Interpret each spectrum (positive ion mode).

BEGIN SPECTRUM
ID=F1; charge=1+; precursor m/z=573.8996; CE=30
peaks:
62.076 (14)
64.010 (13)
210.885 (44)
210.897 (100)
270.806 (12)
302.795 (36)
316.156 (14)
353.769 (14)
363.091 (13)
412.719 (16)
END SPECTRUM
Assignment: Likely inorganic or metal-containing ion. (p = 0.65). Retention time: 3.0 min.

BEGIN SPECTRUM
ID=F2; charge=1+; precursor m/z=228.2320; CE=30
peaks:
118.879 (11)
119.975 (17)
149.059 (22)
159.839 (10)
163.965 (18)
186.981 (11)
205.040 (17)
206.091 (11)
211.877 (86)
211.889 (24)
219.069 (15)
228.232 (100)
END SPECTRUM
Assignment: Ion formula probably C14H30NO+. This spectrum alone may not be enough to confirm it. Some main peaks are unassigned, so the spectrum may be mixed. The spectrum may be mixed. Retention time: 3.0 min.

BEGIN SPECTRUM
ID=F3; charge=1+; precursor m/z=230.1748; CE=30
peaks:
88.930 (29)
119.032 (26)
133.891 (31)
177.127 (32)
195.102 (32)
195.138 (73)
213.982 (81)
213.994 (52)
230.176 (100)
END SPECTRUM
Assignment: Ion formula probably C12H24NO3+. Retention time: 3.1 min.

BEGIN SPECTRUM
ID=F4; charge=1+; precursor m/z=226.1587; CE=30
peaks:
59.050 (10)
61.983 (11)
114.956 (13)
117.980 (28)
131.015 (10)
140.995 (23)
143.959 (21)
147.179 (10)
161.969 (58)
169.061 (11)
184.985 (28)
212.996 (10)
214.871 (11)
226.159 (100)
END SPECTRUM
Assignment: Likely inorganic or metal-containing ion. (p = 0.80) The spectrum may be mixed. Retention time: 3.1 min.

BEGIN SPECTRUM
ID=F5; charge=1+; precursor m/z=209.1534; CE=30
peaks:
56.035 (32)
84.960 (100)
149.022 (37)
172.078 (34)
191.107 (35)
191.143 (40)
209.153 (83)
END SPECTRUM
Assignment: Ion formula probably C13H21O2+. This spectrum alone may not be enough to confirm it. Some main peaks are unassigned, so the spectrum may be mixed. Retention time: 3.1 min.

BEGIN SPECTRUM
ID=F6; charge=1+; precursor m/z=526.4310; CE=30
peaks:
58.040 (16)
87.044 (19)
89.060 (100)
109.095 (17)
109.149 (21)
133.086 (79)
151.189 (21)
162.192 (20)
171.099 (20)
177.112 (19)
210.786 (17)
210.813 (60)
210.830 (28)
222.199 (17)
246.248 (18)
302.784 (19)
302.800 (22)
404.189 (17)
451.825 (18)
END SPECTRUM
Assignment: Ion formula probably C27H60NO8+. This spectrum alone may not be enough to confirm it. Some main peaks are unassigned, so the spectrum may be mixed. Retention time: 3.1 min.

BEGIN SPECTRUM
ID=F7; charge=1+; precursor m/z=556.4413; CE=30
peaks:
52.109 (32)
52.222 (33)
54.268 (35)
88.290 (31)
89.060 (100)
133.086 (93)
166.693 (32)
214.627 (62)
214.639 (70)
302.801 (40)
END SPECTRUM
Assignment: Ion formula probably C28H62NO9+. Some main peaks are unassigned, so the spectrum may be mixed. Retention time: 3.1 min.

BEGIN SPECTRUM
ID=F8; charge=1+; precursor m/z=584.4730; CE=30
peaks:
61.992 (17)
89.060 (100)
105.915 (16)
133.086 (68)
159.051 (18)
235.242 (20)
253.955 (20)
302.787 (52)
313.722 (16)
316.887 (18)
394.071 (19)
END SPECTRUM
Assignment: Ion formula probably C30H66NO9+. A better scan would help confirm this. (p = 0.73). Retention time: 3.1 min.
Possible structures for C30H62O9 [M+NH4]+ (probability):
  24% CCCCCCCCCCCCCCOCCOCCOCCOCCOCCOCCOCCOCCO
  76% other
Fragment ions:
  89.060 = C4H9O2+
  133.086 = C6H13O3+
  235.242 = C17H31+

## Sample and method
MS platform: Thermo Q Exactive HF-X Orbitrap
Study design: Hep3B liver cells expressing wild type or I148M mutant PNPLA3 were grown with or without oleic acid to study effects on the cellular lipidome. The design crosses genotype with oleic acid supplementation, with three biological replicates and technical injections each.
Method: data-dependent MS2, positive mode
Run type: pooled QC
Sample metadata: material: Hep3B Cells; chromatography: Reversed phase; Thermo Accucore C30 (150 x 2.1mm,2.6um)
Dataset: Hep3B PNPLA3 wild type and PNPLA3(I148M) lipidomics
